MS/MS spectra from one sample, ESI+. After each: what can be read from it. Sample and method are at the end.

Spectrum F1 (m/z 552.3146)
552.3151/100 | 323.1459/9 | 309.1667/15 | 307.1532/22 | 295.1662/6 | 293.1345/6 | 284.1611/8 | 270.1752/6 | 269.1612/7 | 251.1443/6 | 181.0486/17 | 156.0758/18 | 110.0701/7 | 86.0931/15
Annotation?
Tentative composition C25H42N7O7+. A better scan would help confirm this. Estimated probability 0.77. Observed at 156 s.

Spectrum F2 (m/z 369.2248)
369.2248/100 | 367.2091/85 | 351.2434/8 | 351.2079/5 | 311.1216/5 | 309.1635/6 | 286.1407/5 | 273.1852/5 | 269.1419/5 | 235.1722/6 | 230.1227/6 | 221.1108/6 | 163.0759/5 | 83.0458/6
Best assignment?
Fragments: 163.0759 C10H11O2+, 83.0458 C3H8NaO+. Tentative composition C18H34NaO6+. Observed at 158 s.

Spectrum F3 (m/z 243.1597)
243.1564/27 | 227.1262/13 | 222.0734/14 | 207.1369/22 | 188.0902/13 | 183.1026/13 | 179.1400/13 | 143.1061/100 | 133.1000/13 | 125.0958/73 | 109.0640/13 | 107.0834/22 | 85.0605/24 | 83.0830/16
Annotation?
Main product ions: 207.1369 C13H19O2+, 143.1061 C8H15O2+, 133.1000 C10H13+, 125.0958 C8H13O+, 109.0640 C7H9O+. Tentative composition C13H23O4+. Observed at 159 s.

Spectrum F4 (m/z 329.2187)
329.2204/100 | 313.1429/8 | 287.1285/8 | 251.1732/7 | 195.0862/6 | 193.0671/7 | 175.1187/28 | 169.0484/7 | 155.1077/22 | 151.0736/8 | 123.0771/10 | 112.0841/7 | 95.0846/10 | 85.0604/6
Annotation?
No formula scored well. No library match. Observed at 160 s.

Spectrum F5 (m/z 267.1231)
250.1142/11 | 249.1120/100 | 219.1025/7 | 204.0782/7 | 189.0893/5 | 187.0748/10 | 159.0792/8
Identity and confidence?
Mass differences fit H2O to 249.1120. Ion C14H19O5+, likely [M+H]+ of C14H18O5; structure open. A better scan would help confirm this. Estimated probability 0.91. Observed at 161 s.

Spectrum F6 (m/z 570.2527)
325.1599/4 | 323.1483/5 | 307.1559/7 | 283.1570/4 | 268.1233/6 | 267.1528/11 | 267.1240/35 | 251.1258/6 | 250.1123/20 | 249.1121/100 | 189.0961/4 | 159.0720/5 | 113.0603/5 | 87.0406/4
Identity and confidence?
Fragment formulas: 323.1483 C17H23O6+, 249.1121 C14H17O4+, 113.0603 C6H9O2+. Tentative composition C27H40NO12+. Estimated probability 0.75. Observed at 161 s.

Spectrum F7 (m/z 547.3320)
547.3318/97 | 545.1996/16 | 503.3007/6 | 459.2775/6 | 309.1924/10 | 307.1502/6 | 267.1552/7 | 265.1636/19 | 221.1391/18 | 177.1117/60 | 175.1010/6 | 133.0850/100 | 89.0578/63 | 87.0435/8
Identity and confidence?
Tentatively dodecaethylene glycol, OCCOCCOCCOCCOCCOCCOCCOCCOCCOCCOCCOCCO (C24H50O13, [M+H]+). Likely class: Organooxygen compounds. A better scan would help confirm this. Estimated probability 0.63. Observed at 161 s.
Possible structures for C24H50O13 [M+H]+ (probability): dodecaethylene glycol, OCCOCCOCCOCCOCCOCCOCCOCCOCCOCCOCCOCCO 0.63; none of these 0.37

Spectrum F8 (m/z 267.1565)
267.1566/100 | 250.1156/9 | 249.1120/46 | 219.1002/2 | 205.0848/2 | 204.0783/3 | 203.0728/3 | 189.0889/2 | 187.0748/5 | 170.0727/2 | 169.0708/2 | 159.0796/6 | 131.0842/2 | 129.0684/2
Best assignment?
Tentative composition C13H24NaO4+. A better scan would help confirm this. Observed at 162 s.

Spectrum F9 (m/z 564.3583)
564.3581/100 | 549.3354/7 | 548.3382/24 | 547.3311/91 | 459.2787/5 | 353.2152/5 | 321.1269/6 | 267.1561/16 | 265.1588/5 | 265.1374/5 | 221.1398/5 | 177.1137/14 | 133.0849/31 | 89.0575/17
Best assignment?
Mass differences fit NH3 to 547.3311. Likely dodecaethylene glycol, OCCOCCOCCOCCOCCOCCOCCOCCOCCOCCOCCOCCO (C24H50O13, [M+NH4]+). A better scan would help confirm this. Estimated probability 0.78. Observed at 162 s.
Possible structures for C24H50O13 [M+NH4]+ (probability): dodecaethylene glycol, OCCOCCOCCOCCOCCOCCOCCOCCOCCOCCOCCOCCO 0.78; COC(COCCOCCOCCOCCOCCOCCOCCOCCOCCOCCO)OC 0.04; none of these 0.18

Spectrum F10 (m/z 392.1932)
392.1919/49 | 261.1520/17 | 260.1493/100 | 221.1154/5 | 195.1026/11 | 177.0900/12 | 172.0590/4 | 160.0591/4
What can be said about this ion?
Reads as magnesium adduct ion (MgC16H33N2O5Cl+). Estimated probability 0.54. Observed at 166 s.

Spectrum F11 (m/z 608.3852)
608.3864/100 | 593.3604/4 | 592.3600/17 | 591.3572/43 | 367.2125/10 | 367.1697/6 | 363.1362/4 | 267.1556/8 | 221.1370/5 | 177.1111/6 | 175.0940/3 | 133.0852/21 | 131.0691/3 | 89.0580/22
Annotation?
Mass differences fit NH3 to 591.3572. Likely HO-PEG13-OH, OCCOCCOCCOCCOCCOCCOCCOCCOCCOCCOCCOCCOCCO (C26H54O14, [M+NH4]+). Likely class: Organooxygen compounds. Estimated probability 0.84. Observed at 167 s.
Possible structures for C26H54O14 [M+NH4]+ (probability): HO-PEG13-OH, OCCOCCOCCOCCOCCOCCOCCOCCOCCOCCOCCOCCOCCO 0.84; none of these 0.16

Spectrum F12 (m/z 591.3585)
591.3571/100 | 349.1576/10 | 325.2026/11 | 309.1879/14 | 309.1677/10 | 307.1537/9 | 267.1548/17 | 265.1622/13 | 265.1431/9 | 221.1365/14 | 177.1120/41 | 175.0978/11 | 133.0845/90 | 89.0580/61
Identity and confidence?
Composition C26H55O14+; not identified further. Observed at 167 s.

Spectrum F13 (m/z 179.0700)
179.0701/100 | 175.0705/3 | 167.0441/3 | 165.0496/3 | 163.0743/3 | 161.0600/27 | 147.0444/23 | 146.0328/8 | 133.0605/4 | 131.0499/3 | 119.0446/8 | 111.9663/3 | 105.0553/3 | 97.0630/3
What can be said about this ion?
Mass differences fit H2O to 161.0600, CH4O to 147.0444. Tentatively Coniferyl aldehyde, COc1cc(C=CC=O)ccc1O or a related isomer (C10H10O3, [M+H]+). Likely class: Phenols. Estimated probability 0.59. Observed at 168 s.
Possible structures for C10H10O3 [M+H]+ (probability): Coniferyl aldehyde, COc1cc(C=CC=O)ccc1O 0.25; 3-(3-hydroxy-4-methoxyphenyl)prop-2-enal, COc1ccc(C=CC=O)cc1O 0.12; 3-(2-hydroxy-3-methoxyphenyl)prop-2-enal, COc1cccc(C=CC=O)c1O 0.06; none of these 0.57

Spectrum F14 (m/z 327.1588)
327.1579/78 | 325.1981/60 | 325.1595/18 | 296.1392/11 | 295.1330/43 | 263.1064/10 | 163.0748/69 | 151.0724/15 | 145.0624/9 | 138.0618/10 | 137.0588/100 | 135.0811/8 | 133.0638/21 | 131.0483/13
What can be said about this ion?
Mass differences fit CH4O to 295.1330. Peaks explained: 295.1330 C19H19O3+, 163.0748 C10H11O2+, 137.0588 C8H9O2+, 133.0638 C9H9O+. Tentatively Secoisolariciresinol, COc1cc(CC(CO)C(CO)Cc2ccc(O)c(OC)c2)ccc1O (C20H26O6, [M+H-2H2O]+). Estimated probability 0.63. Observed at 168 s.
Possible structures (probability): Secoisolariciresinol, COc1cc(CC(CO)C(CO)Cc2ccc(O)c(OC)c2)ccc1O as [M+H-2H2O]+ 0.63; 3,4-Divanillyltetrahydrofuran, COc1cc(CC2COCC2Cc2ccc(O)c(OC)c2)ccc1O as [M+H-H2O]+ 0.05; CC=Cc1cc(OC)c2c(c1)C(C)C(c1ccc(O)c(OC)c1)O2 as [M+H]+ 0.04; none of these 0.28

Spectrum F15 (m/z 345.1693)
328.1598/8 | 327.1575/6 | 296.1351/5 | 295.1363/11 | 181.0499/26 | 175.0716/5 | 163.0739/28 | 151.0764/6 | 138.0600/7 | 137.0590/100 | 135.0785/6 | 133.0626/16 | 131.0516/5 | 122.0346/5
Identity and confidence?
Composition C20H25O5+; not identified further. A better scan would help confirm this. Estimated probability 0.98. Observed at 169 s.
Possible structures (probability): Secoisolariciresinol, COc1cc(CC(CO)C(CO)Cc2ccc(O)c(OC)c2)ccc1O as [M+H-H2O]+ 0.09; 3,4-Divanillyltetrahydrofuran, COc1cc(CC2COCC2Cc2ccc(O)c(OC)c2)ccc1O as [M+H]+ 0.06; none of these 0.85

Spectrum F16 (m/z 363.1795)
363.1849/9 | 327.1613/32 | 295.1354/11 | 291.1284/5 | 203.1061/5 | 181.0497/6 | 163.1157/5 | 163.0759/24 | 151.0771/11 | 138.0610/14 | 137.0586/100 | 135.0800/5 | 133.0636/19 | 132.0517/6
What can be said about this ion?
Tentatively Secoisolariciresinol, COc1cc(CC(CO)C(CO)Cc2ccc(O)c(OC)c2)ccc1O or a related isomer (C20H26O6, [M+H]+). A better scan would help confirm this. Estimated probability 0.52. Observed at 169 s.
Possible structures for C20H26O6 [M+H]+ (probability): Secoisolariciresinol, COc1cc(CC(CO)C(CO)Cc2ccc(O)c(OC)c2)ccc1O 0.32; Tetrahydrodehydrodiconiferyl alcohol, COc1cc(CC(CO)c2cc(CCCO)cc(OC)c2O)ccc1O 0.11; COc1cc(CC(CO)C(CO)Cc2ccc(O)c(CO)c2)ccc1O 0.06; none of these 0.51

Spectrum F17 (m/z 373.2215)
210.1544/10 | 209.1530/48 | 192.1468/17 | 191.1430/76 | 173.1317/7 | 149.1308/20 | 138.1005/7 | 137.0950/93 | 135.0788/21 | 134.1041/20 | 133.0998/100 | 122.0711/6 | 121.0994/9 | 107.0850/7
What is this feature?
Ion C19H33O7+, likely [M+H]+ of C19H32O7; structure open. A better scan would help confirm this. Estimated probability 0.73. Observed at 169 s.

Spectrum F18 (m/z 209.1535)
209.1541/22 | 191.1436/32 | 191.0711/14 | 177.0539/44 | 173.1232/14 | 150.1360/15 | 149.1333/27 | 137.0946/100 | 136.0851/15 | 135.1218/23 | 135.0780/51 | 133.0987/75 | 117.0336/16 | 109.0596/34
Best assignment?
Mass differences fit H2O to 191.1436, C2H4O2 to 149.1333. Composition C13H21O2+; not identified further. Much of the strong signal is not assigned to this ion. Observed at 170 s.

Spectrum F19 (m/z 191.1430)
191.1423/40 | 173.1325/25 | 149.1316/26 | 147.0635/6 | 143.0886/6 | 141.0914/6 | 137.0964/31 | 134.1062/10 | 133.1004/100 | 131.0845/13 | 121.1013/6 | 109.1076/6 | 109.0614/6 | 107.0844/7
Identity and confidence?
Mass differences fit H2O to 173.1325, C2H2O to 149.1316. Composition C13H19O+; not identified further. A better scan would help confirm this. Estimated probability 0.98. Observed at 170 s.

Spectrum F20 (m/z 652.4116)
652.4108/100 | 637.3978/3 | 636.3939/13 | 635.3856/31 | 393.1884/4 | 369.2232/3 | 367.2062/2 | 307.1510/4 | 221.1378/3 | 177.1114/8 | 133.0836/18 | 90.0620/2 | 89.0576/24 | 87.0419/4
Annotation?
Mass differences fit NH3 to 635.3856. Composition C28H62NO15+; not identified further. A better scan would help confirm this. Observed at 171 s.

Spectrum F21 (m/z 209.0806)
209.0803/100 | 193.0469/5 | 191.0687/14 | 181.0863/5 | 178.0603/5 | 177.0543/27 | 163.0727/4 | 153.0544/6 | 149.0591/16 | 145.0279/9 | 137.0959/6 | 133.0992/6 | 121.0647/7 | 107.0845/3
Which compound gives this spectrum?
Mass differences fit H2O to 191.0687, CO to 181.0863, CH4O to 177.0543, C2H4O2 to 149.0591. Ion C11H13O4+, likely [M+H]+ of C11H12O4; structure open. A better scan would help confirm this. Estimated probability 0.89. Observed at 172 s.
Possible structures for C11H12O4 [M+H]+ (probability): Sinapaldehyde, COc1cc(C=CC=O)cc(OC)c1O 0.31; Methyl ferulate, COC(=O)C=Cc1ccc(O)c(OC)c1 0.03; none of these 0.66

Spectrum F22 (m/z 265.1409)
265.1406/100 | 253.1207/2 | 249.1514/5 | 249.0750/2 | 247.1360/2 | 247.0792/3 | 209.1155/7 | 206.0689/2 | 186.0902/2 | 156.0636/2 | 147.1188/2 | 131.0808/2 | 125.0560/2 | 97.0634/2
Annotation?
Tentative composition C13H22NaO4+. A better scan would help confirm this. Observed at 173 s.

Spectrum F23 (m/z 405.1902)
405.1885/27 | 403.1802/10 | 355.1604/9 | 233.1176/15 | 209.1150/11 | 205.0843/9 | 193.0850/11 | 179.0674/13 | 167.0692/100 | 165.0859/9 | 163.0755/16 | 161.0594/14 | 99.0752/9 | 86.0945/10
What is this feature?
Ion C22H29O7+, likely [M+H]+ of C22H28O7; structure open. Estimated probability 0.82. Observed at 173 s.
Possible structures for C22H28O7 [M+H]+ (probability): COc1cc(CCC(=O)CC(O)CCc2cc(OC)c(O)c(OC)c2)ccc1O 0.15; none of these 0.85

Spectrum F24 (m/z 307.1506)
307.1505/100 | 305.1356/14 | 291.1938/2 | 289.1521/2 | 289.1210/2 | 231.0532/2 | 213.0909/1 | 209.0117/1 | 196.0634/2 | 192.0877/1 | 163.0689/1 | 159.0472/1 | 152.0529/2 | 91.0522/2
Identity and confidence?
Tentative composition C15H24NaO5+. A better scan would help confirm this. Observed at 173 s.

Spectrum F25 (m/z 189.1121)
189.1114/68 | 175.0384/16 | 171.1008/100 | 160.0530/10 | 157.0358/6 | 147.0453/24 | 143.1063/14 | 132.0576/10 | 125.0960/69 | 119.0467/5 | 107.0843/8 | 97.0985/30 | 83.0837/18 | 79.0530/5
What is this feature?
Mass differences fit H2O to 171.1008, CH2O2 to 143.1063, CH2O2 + H2O to 125.0960. Tentatively Azelaic acid, O=C(O)CCCCCCCC(=O)O (C9H16O4, [M+H]+). Likely class: Fatty Acyls. A better scan would help confirm this. Estimated probability 0.50. Observed at 175 s.
Possible structures for C9H16O4 [M+H]+ (probability): Azelaic acid, O=C(O)CCCCCCCC(=O)O 0.50; none of these 0.50

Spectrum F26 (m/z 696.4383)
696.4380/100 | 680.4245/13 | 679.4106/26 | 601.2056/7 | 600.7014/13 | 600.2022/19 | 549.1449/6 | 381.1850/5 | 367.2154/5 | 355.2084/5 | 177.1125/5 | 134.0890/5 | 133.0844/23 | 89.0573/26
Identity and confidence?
Mass differences fit NH3 to 679.4106. Assigned ions: 679.4106 C30H63O16+, 177.1125 C8H17O4+. C30H62O16, seen as [M+NH4]+; assigned to HO-PEG15-OH, OCCOCCOCCOCCOCCOCCOCCOCCOCCOCCOCCOCCOCCOCCOCCO. Observed at 176 s.

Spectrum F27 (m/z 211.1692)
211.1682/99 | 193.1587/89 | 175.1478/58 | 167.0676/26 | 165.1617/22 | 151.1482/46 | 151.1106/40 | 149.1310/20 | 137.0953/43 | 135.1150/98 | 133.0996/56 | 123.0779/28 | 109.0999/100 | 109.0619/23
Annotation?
Mass differences fit H2O to 193.1587, 2 H2O to 175.1478, C2H4O2 to 151.1482. Composition C13H23O2+; not identified further. A better scan would help confirm this. Observed at 177 s.

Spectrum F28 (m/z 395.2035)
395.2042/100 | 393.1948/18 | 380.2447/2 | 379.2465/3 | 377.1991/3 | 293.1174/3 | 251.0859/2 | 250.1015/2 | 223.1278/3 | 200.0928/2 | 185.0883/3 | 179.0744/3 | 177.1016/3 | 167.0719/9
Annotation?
Composition C19H32NaO7+; not identified further. Another ion of the same compound would help confirm this. Observed at 178 s.

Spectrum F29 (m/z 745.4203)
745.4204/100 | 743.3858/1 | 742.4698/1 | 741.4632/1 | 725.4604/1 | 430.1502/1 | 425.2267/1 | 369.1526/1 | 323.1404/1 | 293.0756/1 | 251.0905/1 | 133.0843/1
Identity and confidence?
Tentative composition C32H66NaO17+. A better scan would help confirm this. Observed at 179 s.
